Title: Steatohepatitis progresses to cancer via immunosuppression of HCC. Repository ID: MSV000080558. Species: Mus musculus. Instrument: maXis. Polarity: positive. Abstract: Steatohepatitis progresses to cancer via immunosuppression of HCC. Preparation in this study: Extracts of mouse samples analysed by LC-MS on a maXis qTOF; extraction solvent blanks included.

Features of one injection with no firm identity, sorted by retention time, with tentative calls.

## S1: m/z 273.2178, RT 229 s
81.071  44
86.097  655 "C5H12N+ (C9H17NO3 lost)"
87.102  57
96.082  53 "C6H10N+ (C8H19NO3 lost)"
101.109  52
107.054  73
115.081  61
121.067  52
135.119  53
146.100  50
159.083  48
160.030  46
160.133  1000 "C8H18NO2+ (C6H11NO lost)"
161.137  126
161.986  42
164.071  44
178.083  61
185.131  46
198.069  48
199.102  52
199.179  134 "C11H23N2O+ (C3H6O2 lost)"
229.155  59 "C11H21N2O3+ (C3H8 lost)"
231.138  46
243.128  52
245.236  50
254.175  50
256.162  135
273.216  597 "precursor"
-> Likely formula C14H28N2O3 ([M+H]+, ion C14H29N2O3+). This scan alone may not settle the call.

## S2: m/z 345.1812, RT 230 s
131.050  51 "C9H7O+"
200.106  30
202.123  541 "C13H16NO+ (C6H9NO3 lost)"
203.127  72
228.101  48
230.118  1000 "C14H16NO2+ (C5H9NO2 lost)"
231.121  183
345.180  60 "precursor"
-> Likely formula C19H24N2O4 ([M+H]+, ion C19H25N2O4+).
Structure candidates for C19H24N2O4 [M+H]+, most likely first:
CC(C)C(NC(=O)C=Cc1ccccc1)C(=O)N1CCCC1C(=O)O: 16%
O=C(O)C1CCCN1C(=O)C1CCCN1C(=O)CCc1ccccc1 (in silico): 7%
other: 77%

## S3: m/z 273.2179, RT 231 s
86.096  618 "C5H12N+ (C9H17NO3 lost)"
87.099  45
106.068  49
120.082  126
121.067  58
143.905  66
160.132  1000 "C8H18NO2+ (C6H11NO lost)"
171.142  56
182.150  49
183.124  106
194.104  98
199.180  58 "C11H23N2O+ (C3H6O2 lost)"
204.035  45
209.133  54
211.130  56
229.149  49
235.128  65
240.100  72
240.186  47
254.173  54
255.167  101
256.161  80
256.235  56
257.177  47
259.174  51
271.207  47
271.287  45
273.219  665 "precursor"
-> Likely formula C14H28N2O3 ([M+H]+, ion C14H29N2O3+). This scan alone may not settle the call.

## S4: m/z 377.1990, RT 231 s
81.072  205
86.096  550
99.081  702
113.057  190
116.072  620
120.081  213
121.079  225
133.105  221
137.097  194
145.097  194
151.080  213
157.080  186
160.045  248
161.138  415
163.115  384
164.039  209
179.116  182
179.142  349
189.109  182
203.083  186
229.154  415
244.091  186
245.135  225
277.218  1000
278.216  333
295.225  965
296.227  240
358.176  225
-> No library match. No formula scored well. Low-mass fragments fit 145.097 C6H13N2O2+, 120.081 C8H10N+, 86.096 C5H12N+. Possible markers: 120.081 (phenylalanine immonium), 86.096 (leucine or isoleucine immonium).

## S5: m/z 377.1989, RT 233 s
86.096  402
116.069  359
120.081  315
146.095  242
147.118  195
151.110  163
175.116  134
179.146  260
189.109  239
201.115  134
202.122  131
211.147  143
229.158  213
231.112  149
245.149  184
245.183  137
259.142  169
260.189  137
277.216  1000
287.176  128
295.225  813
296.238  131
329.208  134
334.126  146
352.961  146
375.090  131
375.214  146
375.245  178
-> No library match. No formula scored well. Low-mass fragments fit 120.081 C8H10N+, 86.096 C5H12N+. Possible markers: 120.081 (phenylalanine immonium), 86.096 (leucine or isoleucine immonium).

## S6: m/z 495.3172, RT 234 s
116.070  58 "C5H10NO2+"
120.080  46 "C8H10N+"
126.024  258
156.138  52 "C9H18NO+"
159.118  60
171.116  44 "C13H15+"
184.073  72 "C7H10N3O3+"
184.133  114 "C10H18NO2+"
187.146  63
209.131  95 "C16H17+"
213.124  1000 "C10H17N2O3+"
214.126  91
215.141  51
227.144  81 "C16H19O+"
227.175  80 "C12H23N2O2+"
229.155  50 "C11H21N2O3+"
263.180  45 "C20H23+"
283.206  58 "C20H27O+"
312.191  164 "C15H26N3O4+ (C10H17NO2 lost)"
319.239  86 "C19H31N2O2+ (C6H12N2O4 lost)"
337.252  167
338.250  52
355.259  64 "C19H35N2O4+ (C6H8N2O2 lost)"
462.265  378
463.271  63
480.279  465
481.285  76
493.272  72
-> Ion formula probably C25H43N4O6+.

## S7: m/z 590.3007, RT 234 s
86.096  143 "C5H12N+"
116.070  42 "C5H10NO2+"
120.080  139 "C8H10N+"
126.024  98
145.101  49 "C11H13+"
155.121  61
159.092  77 "C10H11N2+"
174.062  48
203.121  73 "C9H19N2OS+"
204.126  47
209.131  68
213.124  1000 "C10H17N2O3+"
213.163  65 "C16H21+"
214.126  125
215.138  82 "C10H19N2O3+"
217.133  56 "C13H17N2O+"
227.139  73 "C11H19N2O3+"
227.180  76 "C17H23+"
231.112  99 "C13H15N2O2+"
337.250  135 "C19H33N2O3+"
360.185  52
460.248  57 "C21H38N3O6S+ (C8H6N2 lost)"
462.266  173
478.267  53
480.271  86
587.293  42
588.283  41
590.301  405 "precursor"
-> Likely formula C29H43N5O6S ([M+H]+, ion C29H44N5O6S+). This scan alone may not settle the call.

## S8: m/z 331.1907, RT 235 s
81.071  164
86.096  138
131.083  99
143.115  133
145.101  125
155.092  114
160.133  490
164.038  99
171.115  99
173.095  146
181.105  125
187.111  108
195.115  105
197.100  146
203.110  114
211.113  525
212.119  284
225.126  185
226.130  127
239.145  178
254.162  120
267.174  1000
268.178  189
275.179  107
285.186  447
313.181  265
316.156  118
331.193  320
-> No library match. No formula scored well. Precursor loses H2O to 313.181, CH2O2 to 285.186, CH2O2 + H2O to 267.174. Low-mass fragments fit 155.092 C6H11N4O+, 145.101 C11H13+, 86.096 C5H12N+.
